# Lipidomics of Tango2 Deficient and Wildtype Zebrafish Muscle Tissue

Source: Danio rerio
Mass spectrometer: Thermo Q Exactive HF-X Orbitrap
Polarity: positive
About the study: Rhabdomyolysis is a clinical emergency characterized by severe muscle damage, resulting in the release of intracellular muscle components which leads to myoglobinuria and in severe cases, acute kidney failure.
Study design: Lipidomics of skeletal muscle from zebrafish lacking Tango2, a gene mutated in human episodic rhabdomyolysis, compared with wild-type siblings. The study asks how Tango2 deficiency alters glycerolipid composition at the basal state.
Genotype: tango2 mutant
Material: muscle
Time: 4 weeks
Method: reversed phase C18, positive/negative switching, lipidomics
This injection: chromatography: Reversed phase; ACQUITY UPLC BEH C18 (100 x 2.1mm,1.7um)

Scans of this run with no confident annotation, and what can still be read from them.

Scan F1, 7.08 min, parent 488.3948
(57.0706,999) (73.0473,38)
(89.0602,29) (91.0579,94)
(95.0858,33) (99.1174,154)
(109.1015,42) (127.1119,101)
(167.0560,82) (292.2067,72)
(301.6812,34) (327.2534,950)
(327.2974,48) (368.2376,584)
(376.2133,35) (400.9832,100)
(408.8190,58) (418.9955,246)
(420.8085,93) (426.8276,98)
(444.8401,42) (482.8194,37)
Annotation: Tentative composition C27H54NO6+.
Peak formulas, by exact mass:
  57.0706 C4H9+
  99.1174 C7H15+
  109.1015 C8H13+
  127.1119 C8H15O+
  167.0560 C5H11O6+
  327.2534 C19H35O4+

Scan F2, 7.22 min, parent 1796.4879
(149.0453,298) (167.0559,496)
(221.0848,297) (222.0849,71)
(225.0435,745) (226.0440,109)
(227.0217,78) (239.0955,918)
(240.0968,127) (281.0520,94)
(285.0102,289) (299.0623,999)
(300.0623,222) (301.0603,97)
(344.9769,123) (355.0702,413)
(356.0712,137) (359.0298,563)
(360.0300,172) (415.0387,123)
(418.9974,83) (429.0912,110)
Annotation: Likely siloxane background ion.

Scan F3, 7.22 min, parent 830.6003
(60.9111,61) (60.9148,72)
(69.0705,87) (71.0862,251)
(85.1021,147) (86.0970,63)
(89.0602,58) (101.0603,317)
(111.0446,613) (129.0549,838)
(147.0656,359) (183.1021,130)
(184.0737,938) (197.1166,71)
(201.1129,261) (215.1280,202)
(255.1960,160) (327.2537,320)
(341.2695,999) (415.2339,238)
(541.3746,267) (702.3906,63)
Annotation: Small ions: 111.0446 C6H7O2+, 101.0603 C5H9O2+, 89.0602 C4H9O2+, 86.0970 C5H12N+, 85.1021 C6H13+, 71.0862 C5H11+, 69.0705 C5H9+. Formula: undetermined. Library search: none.

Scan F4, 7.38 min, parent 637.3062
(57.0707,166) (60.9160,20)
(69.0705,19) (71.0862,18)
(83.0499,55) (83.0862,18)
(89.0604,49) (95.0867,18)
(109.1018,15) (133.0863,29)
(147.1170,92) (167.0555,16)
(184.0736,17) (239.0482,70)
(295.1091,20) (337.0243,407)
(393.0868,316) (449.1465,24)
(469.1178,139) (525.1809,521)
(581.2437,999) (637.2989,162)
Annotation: Tentatively CC(C)(C)c1ccc(OP2(=O)OCC3(CO2)COP(=O)(Oc2ccc(C(C)(C)C)cc2C(C)(C)C)OC3)c(C(C)(C)C)c1 or a related isomer (C33H50O8P2, [M+H]+). Class: Organic phosphoric acids and derivatives.
Chance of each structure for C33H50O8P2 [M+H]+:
  CC(C)(C)c1ccc(OP2(=O)OCC3(CO2)COP(=O)(Oc2ccc(C(C)(C)C)cc2C(C)(C)C)OC3)c(C(C)(C)C)c1, p=0.38
  not listed, p=0.62
Peak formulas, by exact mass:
  57.0707 C4H9+
  83.0499 C5H7O+
  147.1170 C11H15+
  239.0482 C11H12O4P+
  337.0243 C11H15O8P2+
  393.0868 C15H23O8P2+
  469.1178 C21H27O8P2+
  525.1809 C25H35O8P2+
  581.2437 C29H43O8P2+

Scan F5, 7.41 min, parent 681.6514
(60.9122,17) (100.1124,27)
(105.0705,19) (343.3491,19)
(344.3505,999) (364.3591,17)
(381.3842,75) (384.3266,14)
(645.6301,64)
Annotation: Tentative composition C42H85N2O4+. A better scan would help confirm this. The spectrum may be mixed.

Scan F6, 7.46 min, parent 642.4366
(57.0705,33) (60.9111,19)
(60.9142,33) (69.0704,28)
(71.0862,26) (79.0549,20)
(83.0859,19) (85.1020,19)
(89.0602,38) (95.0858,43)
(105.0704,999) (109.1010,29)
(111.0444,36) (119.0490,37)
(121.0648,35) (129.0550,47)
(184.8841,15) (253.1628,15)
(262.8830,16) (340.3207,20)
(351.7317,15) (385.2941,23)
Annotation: Ranked ion formulas (unconfirmed): C38H60NO7+ (score 0.77, explains 83%). The first would be C38H59NO7 as [M+H]+. Under C38H60NO7+: fragments: 129.0550 C6H9O3+, 105.0704 C8H9+, 95.0858 C7H11+. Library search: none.

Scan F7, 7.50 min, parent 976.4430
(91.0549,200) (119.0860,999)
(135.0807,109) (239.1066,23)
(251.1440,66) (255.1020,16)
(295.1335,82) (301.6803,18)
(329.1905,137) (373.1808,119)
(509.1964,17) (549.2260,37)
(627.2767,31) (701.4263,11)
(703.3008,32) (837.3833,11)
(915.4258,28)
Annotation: Small ions: 119.0860 C9H11+, 91.0549 C7H7+. Possible markers: 91.0549 (benzyl or tropylium). Formula: undetermined. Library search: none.

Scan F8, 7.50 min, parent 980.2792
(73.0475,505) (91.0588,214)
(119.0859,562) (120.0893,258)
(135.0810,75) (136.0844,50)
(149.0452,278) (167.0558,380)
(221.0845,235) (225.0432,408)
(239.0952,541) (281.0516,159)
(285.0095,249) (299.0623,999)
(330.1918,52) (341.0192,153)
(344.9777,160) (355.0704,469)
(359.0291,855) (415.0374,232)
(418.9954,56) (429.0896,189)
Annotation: Small ions: 135.0810 C9H11O+, 119.0859 C9H11+. Formula: undetermined. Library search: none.

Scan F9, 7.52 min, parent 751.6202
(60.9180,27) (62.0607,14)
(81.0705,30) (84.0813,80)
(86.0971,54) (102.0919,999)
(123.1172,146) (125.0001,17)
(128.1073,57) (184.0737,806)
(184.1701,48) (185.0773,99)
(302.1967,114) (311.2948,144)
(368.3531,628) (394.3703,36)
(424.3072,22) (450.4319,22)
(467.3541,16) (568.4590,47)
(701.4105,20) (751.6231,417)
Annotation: Small ions: 123.1172 C9H15+, 102.0919 C5H12NO+, 86.0971 C5H12N+, 84.0813 C5H10N+. Formula: undetermined. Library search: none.

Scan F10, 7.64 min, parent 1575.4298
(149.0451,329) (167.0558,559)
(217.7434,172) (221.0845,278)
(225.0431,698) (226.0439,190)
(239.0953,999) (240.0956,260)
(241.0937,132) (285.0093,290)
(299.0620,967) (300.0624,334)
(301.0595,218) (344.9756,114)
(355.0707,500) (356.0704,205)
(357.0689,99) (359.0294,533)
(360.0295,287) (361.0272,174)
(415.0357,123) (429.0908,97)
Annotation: Likely siloxane background ion.

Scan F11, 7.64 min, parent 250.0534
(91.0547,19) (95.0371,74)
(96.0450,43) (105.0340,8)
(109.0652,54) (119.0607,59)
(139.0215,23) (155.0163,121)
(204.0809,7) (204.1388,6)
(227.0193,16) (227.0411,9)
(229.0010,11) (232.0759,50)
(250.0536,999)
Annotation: Small ions: 109.0652 C7H9O+, 96.0450 C5H6NO+, 91.0547 C7H7+. Possible markers: 91.0547 (benzyl or tropylium). Formula: undetermined. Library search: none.

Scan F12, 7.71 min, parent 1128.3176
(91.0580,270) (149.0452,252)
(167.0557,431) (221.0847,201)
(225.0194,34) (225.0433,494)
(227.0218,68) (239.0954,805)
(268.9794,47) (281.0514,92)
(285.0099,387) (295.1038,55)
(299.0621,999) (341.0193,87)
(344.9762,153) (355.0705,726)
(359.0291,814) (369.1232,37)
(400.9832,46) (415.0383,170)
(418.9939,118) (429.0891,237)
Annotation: Likely siloxane background ion.

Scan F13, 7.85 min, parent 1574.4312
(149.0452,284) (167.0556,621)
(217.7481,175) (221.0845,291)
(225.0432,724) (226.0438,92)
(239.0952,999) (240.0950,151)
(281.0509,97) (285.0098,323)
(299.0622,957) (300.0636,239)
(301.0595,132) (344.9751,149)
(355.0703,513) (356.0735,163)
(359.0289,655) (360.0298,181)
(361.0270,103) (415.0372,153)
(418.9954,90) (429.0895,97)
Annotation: Likely siloxane background ion.

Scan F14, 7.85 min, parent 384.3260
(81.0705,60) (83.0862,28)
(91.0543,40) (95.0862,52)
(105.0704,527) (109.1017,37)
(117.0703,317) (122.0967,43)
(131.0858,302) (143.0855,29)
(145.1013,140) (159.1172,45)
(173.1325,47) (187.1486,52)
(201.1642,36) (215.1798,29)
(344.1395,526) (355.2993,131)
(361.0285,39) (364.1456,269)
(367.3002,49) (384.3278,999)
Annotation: Tentative composition C26H42NO+.
Peak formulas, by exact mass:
  81.0705 C6H9+
  83.0862 C6H11+
  91.0543 C7H7+
  95.0862 C7H11+
  105.0704 C8H9+
  109.1017 C8H13+
  117.0703 C9H9+
  122.0967 C8H12N+
  131.0858 C10H11+
  143.0855 C11H11+
  145.1013 C11H13+
  159.1172 C12H15+
  173.1325 C13H17+
  187.1486 C14H19+
  201.1642 C15H21+
  215.1798 C16H23+
  355.2993 C25H39O+
  367.3002 C26H39O+
  384.3278 C26H42NO+ precursor

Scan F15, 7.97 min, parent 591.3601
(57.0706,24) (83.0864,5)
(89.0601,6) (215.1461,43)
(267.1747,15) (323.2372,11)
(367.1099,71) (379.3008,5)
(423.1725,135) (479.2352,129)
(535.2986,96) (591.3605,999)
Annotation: Losses from the precursor: C4H8 to 535.2986. Small ions: 57.0706 C4H9+. Formula: undetermined. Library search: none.

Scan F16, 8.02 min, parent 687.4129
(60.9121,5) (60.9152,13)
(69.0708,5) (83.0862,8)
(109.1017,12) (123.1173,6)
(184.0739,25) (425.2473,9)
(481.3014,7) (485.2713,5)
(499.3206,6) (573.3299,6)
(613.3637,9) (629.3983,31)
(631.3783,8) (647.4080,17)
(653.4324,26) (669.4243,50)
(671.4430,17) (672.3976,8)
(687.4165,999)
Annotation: Small ions: 123.1173 C9H15+, 109.1017 C8H13+, 83.0862 C6H11+, 69.0708 C5H9+. Formula: undetermined. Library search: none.

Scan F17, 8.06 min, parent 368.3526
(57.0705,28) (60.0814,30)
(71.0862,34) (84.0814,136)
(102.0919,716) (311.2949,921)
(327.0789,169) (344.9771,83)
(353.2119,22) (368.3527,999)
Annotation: Tentative composition C23H46NO2+. The spectrum may be mixed.
Peak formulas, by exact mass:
  84.0814 C5H10N+
  102.0919 C5H12NO+
  311.2949 C20H39O2+
  368.3527 C23H46NO2+ precursor

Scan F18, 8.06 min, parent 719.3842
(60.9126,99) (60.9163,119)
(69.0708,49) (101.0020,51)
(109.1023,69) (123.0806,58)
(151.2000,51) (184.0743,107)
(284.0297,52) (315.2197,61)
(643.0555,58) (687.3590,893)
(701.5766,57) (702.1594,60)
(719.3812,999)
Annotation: Losses from the precursor: CH4O to 687.3590. Small ions: 109.1023 C8H13+, 69.0708 C5H9+. Formula: undetermined. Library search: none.

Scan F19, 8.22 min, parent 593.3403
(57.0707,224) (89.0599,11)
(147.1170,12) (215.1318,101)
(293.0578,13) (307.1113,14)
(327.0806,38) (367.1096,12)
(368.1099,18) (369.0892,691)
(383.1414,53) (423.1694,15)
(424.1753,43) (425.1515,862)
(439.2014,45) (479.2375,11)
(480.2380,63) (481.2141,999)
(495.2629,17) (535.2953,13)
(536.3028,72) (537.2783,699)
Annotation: Losses from the precursor: C4H8 to 537.2783. Small ions: 57.0707 C4H9+. Formula: undetermined. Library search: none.

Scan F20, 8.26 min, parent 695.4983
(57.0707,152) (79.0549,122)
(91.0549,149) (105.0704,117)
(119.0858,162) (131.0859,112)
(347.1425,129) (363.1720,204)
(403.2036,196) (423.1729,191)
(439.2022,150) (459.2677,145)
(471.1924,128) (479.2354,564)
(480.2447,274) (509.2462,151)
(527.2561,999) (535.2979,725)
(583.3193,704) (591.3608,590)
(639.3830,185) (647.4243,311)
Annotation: Small ions: 131.0859 C10H11+, 119.0858 C9H11+, 105.0704 C8H9+, 91.0549 C7H7+, 79.0549 C6H7+, 57.0707 C4H9+. Formula: undetermined. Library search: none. The spectrum may be mixed.

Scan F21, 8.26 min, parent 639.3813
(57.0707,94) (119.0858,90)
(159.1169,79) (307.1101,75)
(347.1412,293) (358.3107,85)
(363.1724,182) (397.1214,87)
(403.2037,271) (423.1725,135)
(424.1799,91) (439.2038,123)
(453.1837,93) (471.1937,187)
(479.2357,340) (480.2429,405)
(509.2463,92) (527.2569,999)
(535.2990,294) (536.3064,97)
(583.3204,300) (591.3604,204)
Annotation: Losses from the precursor: C4H8 to 583.3204. Small ions: 159.1169 C12H15+, 119.0858 C9H11+, 57.0707 C4H9+. Ranked ion formulas (unconfirmed): C38H56O6P+ (score 0.43, explains 100%). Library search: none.

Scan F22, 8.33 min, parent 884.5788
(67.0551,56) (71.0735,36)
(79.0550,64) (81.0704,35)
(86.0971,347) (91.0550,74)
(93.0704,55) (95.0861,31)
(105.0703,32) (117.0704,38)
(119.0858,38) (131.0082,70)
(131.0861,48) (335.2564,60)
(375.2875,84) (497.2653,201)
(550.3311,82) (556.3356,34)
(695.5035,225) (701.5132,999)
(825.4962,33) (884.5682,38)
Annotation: Small ions: 93.0704 C7H9+, 91.0550 C7H7+, 86.0971 C5H12N+, 79.0550 C6H7+, 67.0551 C5H7+. Formula: undetermined. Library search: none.
